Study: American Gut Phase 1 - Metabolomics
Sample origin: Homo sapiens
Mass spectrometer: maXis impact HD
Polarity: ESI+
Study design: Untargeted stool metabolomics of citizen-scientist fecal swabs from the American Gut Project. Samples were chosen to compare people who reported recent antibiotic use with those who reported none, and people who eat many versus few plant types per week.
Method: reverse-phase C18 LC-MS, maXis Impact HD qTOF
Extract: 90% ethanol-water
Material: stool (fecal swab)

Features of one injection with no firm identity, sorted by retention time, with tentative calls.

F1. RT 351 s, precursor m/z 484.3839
467.357 100 C24H51O8+
484.384 72 C24H54NO8+ precursor
327.200 71 C14H31O8+
133.085 41 C6H13O3+
89.059 36 C4H9O2+
340.292 29
468.357 23
177.110 18 C8H17O4+
221.136 9 C10H21O5+
341.297 8
328.199 8
283.171 7 C12H27O7+
229.218 6
239.144 6
141.163 6 C10H21+
85.100 5 C6H13+
273.240 5
339.286 5 C21H39O3+
[M+NH4]+ of C24H50O8; a weak lead is CCCCCCCCCCOCCOCCOCCOCCOCCOCCOCCO or something close to it. Class: Organooxygen compounds.
Candidates for C24H50O8 [M+NH4]+, with the chance of each: CCCCCCCCCCOCCOCCOCCOCCOCCOCCOCCO 0.57 | CC(C)CCCCCCCOCCOCCOCCOCCOCCOCCOCCO 0.06 | other 0.37

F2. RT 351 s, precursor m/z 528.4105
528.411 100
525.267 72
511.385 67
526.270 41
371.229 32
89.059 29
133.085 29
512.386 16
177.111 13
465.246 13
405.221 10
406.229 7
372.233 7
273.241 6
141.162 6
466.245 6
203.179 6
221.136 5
C26H58NO9+; most likely C26H54O9 as [M+NH4]+. No structure assigned.

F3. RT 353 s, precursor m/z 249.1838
249.184 100 C16H25O2+ precursor
193.122 30 C12H17O2+
194.123 6
137.057 5
125.087 2
236.146 1
223.897 1
237.031 1
152.070 1
110.062 1
108.947 1
159.074 1
175.108 1
97.065 1
124.084 1
160.034 1
195.014 1
199.062 1
C16H25O2+; most likely C16H24O2 as [M+H]+. No structure assigned. A better scan would help confirm this.
Candidates for C16H24O2 [M+H]+, with the chance of each: 3',5'-Bis(tert-butyl)-4'-hydroxyacetophenone, CC(=O)c1cc(C(C)(C)C)c(O)c(C(C)(C)C)c1 0.07 | [4-(5,5-dimethylhexan-3-yl)phenyl] acetate, CCC(CC(C)(C)C)c1ccc(OC(C)=O)cc1 0.04 | other 0.89

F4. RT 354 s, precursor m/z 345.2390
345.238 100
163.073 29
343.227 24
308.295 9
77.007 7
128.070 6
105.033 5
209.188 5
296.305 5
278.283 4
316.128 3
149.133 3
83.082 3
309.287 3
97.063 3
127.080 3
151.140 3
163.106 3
Best ion formula, uncertain: C22H33O3+. A better scan would help confirm this.

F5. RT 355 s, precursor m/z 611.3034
611.304 100 C29H48NaO12+ precursor
551.279 24 C27H44NaO10+
609.326 14
431.240 13 C23H36NaO6+
371.217 12 C21H32NaO4+
491.263 12 C27H39O8+
492.263 7
229.193 7 C17H25+
552.287 6
608.312 4
173.131 4 C13H17+
549.308 4
121.100 3 C9H13+
553.287 3
159.115 3 C12H15+
133.101 3 C10H13+
187.147 2 C14H19+
432.242 2
Best ion formula, uncertain: C29H48NaO12+. A better scan would help confirm this.

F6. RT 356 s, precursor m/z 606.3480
229.193 100 C17H25+
529.299 97 C27H45O10+
603.412 66
469.280 43
173.130 34 C13H17+
159.115 33 C12H15+
551.283 32
289.218 30
349.241 30
133.099 25 C10H13+
604.408 23
230.195 23
530.305 22
606.347 20 C29H52NO12+ precursor
470.282 18
549.313 15
491.256 15
147.114 14
Best ion formula, uncertain: C29H52NO12+. A better scan would help confirm this.

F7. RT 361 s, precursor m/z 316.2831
254.248 100 C16H32NO+
316.282 21 C18H38NO3+ precursor
255.250 20
274.272 14 C16H36NO2+
212.236 12 C14H30N+
296.296 8
270.275 8
300.286 4
213.240 4
297.291 4
216.773 3
149.064 3
97.061 3
242.091 3
300.164 3
95.088 3
101.849 2
179.032 2
Ion formula C18H38NO3+; adduct and structure open. A better scan would help confirm this.
Candidates for C18H37NO3 [M+H]+, with the chance of each: N-[2-(2-hydroxyethoxy)ethyl]tetradecanamide, CCCCCCCCCCCCCC(=O)NCCOCCO 0.11 | other 0.89

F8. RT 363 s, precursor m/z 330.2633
312.252 100 C18H34NO3+
76.038 63 C2H6NO2+
330.261 40 C18H36NO4+ precursor
313.256 31
237.223 19
121.102 19 C9H13+
97.063 14 C6H9O+
81.071 13
219.211 11 C16H27+
83.086 11 C6H11+
125.095 10 C8H13O+
149.133 9 C11H17+
266.244 6 C17H32NO+
97.100 6 C7H13+
109.100 6 C8H13+
135.115 5 C10H15+
238.225 5
85.102 5 C6H13+
[M+H]+ of C18H35NO4; probably 3-hydroxyhexadecanoyl glycine, CCCCCCCCCCCCCC(O)CC(=O)NCC(=O)O or a near isomer. Class: Carboxylic acids and derivatives.
Candidates for C18H35NO4 [M+H]+, with the chance of each: 3-hydroxyhexadecanoyl glycine, CCCCCCCCCCCCCC(O)CC(=O)NCC(=O)O 0.78 | other 0.22
